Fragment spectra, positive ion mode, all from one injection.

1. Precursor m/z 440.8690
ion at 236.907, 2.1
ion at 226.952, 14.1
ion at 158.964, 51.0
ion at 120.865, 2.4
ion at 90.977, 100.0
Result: Likely inorganic or metal-containing ion. Estimated probability 0.80. Eluted at 0.3 min.

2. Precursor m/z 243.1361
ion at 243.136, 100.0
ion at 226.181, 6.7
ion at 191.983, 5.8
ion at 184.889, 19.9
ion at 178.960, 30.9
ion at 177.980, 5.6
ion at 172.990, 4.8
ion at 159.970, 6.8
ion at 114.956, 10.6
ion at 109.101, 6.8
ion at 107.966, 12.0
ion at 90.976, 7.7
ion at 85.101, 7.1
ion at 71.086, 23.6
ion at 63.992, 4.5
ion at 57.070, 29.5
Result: Composition C14H20NaO2+; not identified further. This ion alone may not settle the call. Eluted at 5.1 min.

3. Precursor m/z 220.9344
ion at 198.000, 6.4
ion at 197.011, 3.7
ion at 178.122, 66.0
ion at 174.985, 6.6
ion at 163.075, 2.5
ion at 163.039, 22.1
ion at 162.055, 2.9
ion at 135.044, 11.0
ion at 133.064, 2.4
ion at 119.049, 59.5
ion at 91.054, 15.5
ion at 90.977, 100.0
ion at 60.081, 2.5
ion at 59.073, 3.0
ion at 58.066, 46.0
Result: No confident formula. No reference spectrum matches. Eluted at 2.4 min.

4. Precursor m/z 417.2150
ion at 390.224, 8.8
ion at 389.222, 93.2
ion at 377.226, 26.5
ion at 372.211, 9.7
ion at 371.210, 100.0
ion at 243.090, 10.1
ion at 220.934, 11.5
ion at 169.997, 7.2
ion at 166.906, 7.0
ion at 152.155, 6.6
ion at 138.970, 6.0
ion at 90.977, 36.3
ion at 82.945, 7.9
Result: Neutral losses: CO to 389.222, CH2O2 to 371.210. No confident formula. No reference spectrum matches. Eluted at 4.4 min.

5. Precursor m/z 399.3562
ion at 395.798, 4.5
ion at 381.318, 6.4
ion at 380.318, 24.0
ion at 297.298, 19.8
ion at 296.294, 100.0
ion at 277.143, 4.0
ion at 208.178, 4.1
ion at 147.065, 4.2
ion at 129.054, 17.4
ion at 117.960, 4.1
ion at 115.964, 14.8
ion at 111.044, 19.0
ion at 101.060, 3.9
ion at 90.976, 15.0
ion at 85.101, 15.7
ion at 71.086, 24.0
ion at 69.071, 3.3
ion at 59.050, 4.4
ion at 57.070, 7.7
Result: Tentatively pendecamaine, CCCCCCCCCCCCCCCC(=O)NCCC[N+](C)(C)CC(=O)[O-] or a related isomer (C23H46N2O3, [M+H]+). Likely class: Carboxylic acids and derivatives. Estimated probability 0.59. Eluted at 5.1 min.
Fragment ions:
296.294 = C19H38NO+
129.054 = C6H9O3+
111.044 = C6H7O2+
85.101 = C6H13+
71.086 = C5H11+
59.050 = C3H7O+
57.070 = C4H9+
Structure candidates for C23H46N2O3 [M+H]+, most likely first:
pendecamaine, CCCCCCCCCCCCCCCC(=O)NCCC[N+](C)(C)CC(=O)[O-], p=0.59
something else, p=0.41

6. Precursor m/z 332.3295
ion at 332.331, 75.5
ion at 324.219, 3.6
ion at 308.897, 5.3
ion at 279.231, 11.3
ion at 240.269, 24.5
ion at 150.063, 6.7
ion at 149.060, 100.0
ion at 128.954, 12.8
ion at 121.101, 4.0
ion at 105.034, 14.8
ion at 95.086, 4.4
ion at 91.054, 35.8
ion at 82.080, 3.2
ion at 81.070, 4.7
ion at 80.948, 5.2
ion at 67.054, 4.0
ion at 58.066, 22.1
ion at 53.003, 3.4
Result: Composition C23H42N+; not identified further. Eluted at 4.9 min.

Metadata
MS platform: Q Exactive
Study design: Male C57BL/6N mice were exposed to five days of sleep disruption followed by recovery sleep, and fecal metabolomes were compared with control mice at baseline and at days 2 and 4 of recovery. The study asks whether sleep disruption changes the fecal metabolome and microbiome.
Method: C18 UHPLC, Q Exactive, positive mode
Run type: blank
Project: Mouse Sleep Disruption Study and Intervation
Tags: Sleep Disruption
MassIVE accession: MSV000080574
